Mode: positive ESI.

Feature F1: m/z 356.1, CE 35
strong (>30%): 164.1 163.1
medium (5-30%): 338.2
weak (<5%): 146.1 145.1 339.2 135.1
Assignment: Tentative composition C16H19O9+. What was isolated is the M+1 isotope of that ion. Eluted at 18.0 min.

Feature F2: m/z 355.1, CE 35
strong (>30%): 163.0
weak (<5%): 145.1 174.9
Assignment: The ion is C16H19O9+. This scan alone may not settle the call. Eluted at 18.0 min.

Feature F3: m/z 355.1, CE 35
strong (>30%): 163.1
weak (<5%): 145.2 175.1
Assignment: The ion is C16H19O9+. This scan alone may not settle the call. Eluted at 18.1 min.

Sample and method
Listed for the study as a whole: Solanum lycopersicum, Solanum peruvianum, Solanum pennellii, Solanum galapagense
Acquired on: LTQ-FT (Thermo Fisher Scientific)
Sample metadata: organism: Solanum pimpinellifolium; tissue: fruit; cultivar: LA1589
Study: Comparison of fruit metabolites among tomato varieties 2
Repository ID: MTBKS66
